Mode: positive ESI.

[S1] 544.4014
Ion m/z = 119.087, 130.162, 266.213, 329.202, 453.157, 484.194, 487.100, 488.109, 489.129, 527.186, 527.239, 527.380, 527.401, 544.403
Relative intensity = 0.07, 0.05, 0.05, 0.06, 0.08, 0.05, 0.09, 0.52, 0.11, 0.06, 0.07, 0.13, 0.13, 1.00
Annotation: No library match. No formula scored well. Neutral losses: NH3 to 527.380. Fragments with one fitting formula: 119.087 C9H11+. RT = 0.8 min

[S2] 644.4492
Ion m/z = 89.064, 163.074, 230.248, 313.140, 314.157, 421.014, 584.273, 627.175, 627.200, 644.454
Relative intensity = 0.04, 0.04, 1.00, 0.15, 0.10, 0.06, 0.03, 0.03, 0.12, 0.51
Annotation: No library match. Ranked ion formulas (unconfirmed): C36H63NNaO7+ 0.08. RT = 1.0 min

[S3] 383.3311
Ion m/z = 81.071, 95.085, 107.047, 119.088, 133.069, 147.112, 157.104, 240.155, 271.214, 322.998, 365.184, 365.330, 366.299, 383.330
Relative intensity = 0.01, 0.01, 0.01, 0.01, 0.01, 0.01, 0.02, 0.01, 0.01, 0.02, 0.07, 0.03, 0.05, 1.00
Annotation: Best ion formula, uncertain: C27H43O+. This spectrum alone may not be enough to confirm it. RT = 0.9 min

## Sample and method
Source: Rattus norvegicus
Method: reversed phase LC-QTOF
Time: 52 weeks of diet
Treatment: ad libitum feeding
Material: plasma
Feeding state: Fed
Genotype: low capacity runner
Title: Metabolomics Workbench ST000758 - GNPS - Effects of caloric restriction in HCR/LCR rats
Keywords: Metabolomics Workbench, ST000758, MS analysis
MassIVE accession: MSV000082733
